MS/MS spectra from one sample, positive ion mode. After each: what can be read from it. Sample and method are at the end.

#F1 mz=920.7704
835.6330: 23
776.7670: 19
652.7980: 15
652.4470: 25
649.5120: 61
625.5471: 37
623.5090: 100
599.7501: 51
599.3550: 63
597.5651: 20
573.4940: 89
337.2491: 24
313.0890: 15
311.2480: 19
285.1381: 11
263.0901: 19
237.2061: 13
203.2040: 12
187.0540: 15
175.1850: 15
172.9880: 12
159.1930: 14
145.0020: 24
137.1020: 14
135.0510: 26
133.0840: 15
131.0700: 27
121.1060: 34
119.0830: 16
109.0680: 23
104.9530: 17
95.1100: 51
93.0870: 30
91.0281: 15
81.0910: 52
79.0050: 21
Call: Ion formula C59H102NO6+; adduct and structure open. Eluted at 38.6 min.

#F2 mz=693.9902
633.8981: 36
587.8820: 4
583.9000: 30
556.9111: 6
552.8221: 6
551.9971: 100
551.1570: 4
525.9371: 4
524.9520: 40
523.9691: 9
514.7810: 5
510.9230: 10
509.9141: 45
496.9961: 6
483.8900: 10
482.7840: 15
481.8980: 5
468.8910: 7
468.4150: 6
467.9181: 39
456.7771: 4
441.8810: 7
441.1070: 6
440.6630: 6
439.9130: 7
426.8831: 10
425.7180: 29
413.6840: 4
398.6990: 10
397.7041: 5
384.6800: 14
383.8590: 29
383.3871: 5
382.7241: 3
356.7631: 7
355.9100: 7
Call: Likely inorganic or metal-containing ion. (p = 0.65). Eluted at 38.6 min.

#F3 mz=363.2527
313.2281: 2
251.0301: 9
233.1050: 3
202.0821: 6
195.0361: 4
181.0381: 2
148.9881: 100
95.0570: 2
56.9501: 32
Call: Ion formula C22H35O4+; adduct and structure open. This scan alone may not settle the call. Some main peaks are unassigned, so the spectrum may be mixed. Eluted at 38.6 min.

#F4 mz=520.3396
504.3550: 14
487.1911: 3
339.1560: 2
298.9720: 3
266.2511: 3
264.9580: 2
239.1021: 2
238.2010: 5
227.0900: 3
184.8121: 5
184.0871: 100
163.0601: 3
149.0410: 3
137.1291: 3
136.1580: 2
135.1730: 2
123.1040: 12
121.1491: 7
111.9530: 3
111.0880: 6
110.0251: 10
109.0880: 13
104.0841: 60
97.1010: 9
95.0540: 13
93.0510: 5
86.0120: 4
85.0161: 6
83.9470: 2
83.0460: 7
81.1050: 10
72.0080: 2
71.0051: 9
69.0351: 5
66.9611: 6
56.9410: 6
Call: Tentative composition C26H51NO7P+. (p = 0.58). Eluted at 38.6 min.

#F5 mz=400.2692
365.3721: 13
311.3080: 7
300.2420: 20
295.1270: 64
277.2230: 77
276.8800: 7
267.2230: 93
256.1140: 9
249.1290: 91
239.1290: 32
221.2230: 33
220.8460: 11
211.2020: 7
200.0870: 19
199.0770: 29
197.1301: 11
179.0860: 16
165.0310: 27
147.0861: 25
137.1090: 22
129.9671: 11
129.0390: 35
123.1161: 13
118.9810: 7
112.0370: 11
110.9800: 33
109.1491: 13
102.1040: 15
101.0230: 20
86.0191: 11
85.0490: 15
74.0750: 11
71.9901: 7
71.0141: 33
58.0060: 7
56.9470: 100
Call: Tentative composition C21H38NO6+. This scan alone may not settle the call. Some main peaks are unassigned, so the spectrum may be mixed. Eluted at 38.6 min.

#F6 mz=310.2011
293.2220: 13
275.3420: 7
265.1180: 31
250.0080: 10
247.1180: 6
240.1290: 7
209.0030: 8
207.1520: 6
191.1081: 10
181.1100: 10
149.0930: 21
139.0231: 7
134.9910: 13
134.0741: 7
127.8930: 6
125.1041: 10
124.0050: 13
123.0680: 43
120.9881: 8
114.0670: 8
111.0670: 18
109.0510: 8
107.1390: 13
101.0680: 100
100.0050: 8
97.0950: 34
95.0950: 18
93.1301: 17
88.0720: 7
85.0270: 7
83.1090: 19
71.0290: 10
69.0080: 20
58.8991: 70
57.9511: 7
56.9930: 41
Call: Tentative composition C17H28NO4+. Some main peaks are unassigned, so the spectrum may be mixed. Eluted at 38.6 min.

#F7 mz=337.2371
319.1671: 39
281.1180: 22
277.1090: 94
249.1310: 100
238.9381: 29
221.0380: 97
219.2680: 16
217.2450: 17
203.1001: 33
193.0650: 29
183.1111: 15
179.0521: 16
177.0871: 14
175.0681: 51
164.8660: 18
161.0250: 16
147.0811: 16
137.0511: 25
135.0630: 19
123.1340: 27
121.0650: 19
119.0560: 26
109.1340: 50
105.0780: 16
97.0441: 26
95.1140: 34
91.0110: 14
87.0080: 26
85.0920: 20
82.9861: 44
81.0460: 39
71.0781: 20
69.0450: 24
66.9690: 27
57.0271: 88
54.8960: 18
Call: Tentative composition C20H33O4+. Some main peaks are unassigned, so the spectrum may be mixed. Eluted at 38.6 min.

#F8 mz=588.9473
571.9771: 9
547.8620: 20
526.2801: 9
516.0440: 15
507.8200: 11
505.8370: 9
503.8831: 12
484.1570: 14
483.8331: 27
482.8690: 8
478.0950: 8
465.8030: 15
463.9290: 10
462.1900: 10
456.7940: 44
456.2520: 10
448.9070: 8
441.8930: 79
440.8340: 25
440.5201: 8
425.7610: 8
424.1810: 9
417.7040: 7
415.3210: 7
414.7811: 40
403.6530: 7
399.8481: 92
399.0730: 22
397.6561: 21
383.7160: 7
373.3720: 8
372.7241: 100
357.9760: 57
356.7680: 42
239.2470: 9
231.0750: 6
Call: Likely inorganic or metal-containing ion. (p = 0.65). Eluted at 38.6 min.

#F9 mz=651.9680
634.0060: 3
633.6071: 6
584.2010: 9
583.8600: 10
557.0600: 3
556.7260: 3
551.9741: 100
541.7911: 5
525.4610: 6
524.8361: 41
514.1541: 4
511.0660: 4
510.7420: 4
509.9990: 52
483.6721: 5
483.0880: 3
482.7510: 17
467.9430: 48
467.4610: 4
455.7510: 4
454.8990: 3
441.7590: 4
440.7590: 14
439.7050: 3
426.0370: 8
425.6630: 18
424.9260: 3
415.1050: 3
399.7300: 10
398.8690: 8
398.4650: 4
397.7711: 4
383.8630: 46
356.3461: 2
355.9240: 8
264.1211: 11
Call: Likely inorganic or metal-containing ion. (p = 0.65). Eluted at 38.6 min.

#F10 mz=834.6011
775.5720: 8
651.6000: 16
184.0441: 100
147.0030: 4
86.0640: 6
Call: Tentative composition C48H85NO8P+. This scan alone may not settle the call. Eluted at 38.6 min.

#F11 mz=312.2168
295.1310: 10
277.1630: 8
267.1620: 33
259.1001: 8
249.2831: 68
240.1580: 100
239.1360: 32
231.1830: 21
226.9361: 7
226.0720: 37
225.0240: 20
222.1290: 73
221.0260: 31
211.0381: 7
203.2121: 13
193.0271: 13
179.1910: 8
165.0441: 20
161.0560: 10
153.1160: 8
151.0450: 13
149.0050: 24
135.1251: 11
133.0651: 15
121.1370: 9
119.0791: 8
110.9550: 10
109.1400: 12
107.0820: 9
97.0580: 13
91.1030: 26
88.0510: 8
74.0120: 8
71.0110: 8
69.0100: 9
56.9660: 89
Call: Tentative composition C17H30NO4+. Some main peaks are unassigned, so the spectrum may be mixed. Eluted at 38.6 min.

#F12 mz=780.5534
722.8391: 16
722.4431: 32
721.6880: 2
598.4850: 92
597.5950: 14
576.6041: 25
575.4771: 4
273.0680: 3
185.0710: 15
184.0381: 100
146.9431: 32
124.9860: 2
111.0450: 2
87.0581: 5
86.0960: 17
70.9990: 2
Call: Tentative composition C44H79NO8P+. (p = 0.61). Eluted at 38.6 min.

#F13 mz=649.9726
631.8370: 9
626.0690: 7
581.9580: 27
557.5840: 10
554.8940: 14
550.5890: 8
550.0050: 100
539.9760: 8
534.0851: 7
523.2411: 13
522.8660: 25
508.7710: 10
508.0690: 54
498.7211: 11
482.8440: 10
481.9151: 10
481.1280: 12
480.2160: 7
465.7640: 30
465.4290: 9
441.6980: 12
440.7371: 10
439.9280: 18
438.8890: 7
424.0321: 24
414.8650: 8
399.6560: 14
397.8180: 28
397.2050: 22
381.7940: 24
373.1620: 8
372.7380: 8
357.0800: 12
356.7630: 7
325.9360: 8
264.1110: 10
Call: Likely inorganic or metal-containing ion. (p = 0.65). Eluted at 38.6 min.

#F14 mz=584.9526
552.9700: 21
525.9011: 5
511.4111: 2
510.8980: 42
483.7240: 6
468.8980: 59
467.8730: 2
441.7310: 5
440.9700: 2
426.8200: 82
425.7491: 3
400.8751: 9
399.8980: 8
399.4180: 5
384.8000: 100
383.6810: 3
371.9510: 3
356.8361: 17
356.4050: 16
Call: Likely inorganic or metal-containing ion. (p = 0.65). Eluted at 38.6 min.

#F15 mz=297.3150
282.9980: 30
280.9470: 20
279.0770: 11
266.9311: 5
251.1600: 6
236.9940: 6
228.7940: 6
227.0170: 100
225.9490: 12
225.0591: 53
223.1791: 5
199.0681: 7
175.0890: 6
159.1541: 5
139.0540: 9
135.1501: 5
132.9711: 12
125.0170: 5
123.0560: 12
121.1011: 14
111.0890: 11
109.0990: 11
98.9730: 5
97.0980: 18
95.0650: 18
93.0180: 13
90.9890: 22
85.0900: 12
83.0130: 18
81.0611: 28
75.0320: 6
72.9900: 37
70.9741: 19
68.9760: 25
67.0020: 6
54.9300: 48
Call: Unassigned. Eluted at 38.6 min.

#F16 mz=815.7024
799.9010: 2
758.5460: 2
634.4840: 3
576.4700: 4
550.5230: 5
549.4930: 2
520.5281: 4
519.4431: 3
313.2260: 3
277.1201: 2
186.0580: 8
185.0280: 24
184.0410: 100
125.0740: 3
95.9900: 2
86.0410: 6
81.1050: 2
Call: Tentative composition C47H96N2O6P+. This scan alone may not settle the call. Eluted at 38.7 min.

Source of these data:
Organism: Homo sapiens
MS platform: Orbitrap Eclipse
Material: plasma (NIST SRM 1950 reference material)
Method: MS/MS in quadrupole linear ion trap
Title: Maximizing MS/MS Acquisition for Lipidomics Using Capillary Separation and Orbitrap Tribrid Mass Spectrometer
Keywords: lipidomics, nanoLC, tribrid instrument
MassIVE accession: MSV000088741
